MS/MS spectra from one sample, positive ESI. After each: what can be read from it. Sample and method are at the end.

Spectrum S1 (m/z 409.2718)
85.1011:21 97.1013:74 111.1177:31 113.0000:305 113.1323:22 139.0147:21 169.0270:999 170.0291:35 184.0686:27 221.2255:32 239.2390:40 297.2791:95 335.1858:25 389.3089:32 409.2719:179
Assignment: Tentative composition C20H42O6P+. tR 9.7 min.
Candidates for C20H41O6P [M+H]+, with the chance of each: CCCCCCCCCCCCCCCC1OCC(COP(=O)(O)OC)O1 (in silico) (16%) | something else (84%)
Assigned peaks: m/z 409.2719 C20H42O6P+ (precursor) | m/z 297.2791 C19H37O2+ (CH5O4P lost) | m/z 169.0270 C4H10O5P+ | m/z 113.0000 CH6O4P+ | m/z 97.1013 C7H13+

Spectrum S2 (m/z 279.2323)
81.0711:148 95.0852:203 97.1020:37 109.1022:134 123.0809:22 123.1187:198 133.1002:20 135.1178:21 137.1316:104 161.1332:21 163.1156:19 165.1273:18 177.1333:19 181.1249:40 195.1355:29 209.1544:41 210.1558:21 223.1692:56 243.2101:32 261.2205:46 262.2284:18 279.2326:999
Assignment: The ion is C18H31O2+. Likely class: Fatty Acyls. A better scan would help confirm this. tR 9.7 min.
Assigned peaks: m/z 279.2326 C18H31O2+ (precursor) | m/z 223.1692 C14H23O2+ (C4H8 lost) | m/z 209.1544 C13H21O2+ (C5H10 lost) | m/z 165.1273 C11H17O+ (C7H14O lost) | m/z 161.1332 C12H17+ (C6H14O2 lost) | m/z 135.1178 C10H15+ (C8H16O2 lost) | m/z 123.0809 C8H11O+ (C10H20O lost) | m/z 109.1022 C8H13+ (C10H18O2 lost) | m/z 97.1020 C7H13+ (C11H18O2 lost) | m/z 95.0852 C7H11+ (C11H20O2 lost) | m/z 81.0711 C6H9+ (C12H22O2 lost)

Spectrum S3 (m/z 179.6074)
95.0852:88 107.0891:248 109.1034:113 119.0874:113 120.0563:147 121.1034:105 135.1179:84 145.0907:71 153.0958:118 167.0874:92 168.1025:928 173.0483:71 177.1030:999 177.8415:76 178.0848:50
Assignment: Unassigned. tR 9.7 min.

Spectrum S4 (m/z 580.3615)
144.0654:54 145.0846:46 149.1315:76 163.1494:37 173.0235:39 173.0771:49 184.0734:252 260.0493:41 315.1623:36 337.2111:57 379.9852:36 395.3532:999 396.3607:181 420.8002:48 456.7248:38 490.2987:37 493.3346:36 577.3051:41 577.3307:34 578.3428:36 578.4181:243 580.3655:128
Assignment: Probably LPS 22:1, C28H54NO9P, as [M+H]+. tR 9.8 min.
Assigned peaks: m/z 580.3655 C28H55NO9P+ (precursor) | m/z 395.3532 C25H47O3+ (C3H8NO6P lost) | m/z 184.0734 C5H15NO4P+ | m/z 144.0654 C6H10NO3+

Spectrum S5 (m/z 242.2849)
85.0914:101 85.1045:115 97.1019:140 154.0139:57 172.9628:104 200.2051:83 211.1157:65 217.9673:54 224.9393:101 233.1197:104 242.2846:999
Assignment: The ion is C16H36N+. tR 9.8 min.

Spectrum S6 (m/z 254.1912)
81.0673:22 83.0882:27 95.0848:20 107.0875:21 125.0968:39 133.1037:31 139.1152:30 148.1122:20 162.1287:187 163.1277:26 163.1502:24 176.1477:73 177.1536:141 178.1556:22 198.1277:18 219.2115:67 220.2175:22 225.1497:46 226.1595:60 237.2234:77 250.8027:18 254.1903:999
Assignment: Tentative composition C18H24N+. A better scan would help confirm this. tR 9.9 min.

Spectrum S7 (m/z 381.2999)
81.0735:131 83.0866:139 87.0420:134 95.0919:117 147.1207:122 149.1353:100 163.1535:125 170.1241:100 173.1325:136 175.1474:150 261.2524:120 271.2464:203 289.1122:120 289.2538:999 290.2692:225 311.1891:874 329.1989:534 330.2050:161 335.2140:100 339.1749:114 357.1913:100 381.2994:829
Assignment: Tentative composition C23H41O4+. Some main peaks are unassigned, so the spectrum may be mixed. tR 9.9 min.

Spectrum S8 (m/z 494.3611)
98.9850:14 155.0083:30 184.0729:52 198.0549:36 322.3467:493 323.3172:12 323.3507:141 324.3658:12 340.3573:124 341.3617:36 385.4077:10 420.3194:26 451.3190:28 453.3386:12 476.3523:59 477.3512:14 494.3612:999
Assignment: The ion is C25H53NO6P+. tR 10.0 min.

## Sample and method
Source: Mus musculus
Mass spectrometer: Bruker impact HD (Q-TOF)
Preparation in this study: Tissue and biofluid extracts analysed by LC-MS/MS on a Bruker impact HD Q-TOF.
Time: embryonic day 17.5
Material: colon
Treatment: saline (vehicle control)
Title: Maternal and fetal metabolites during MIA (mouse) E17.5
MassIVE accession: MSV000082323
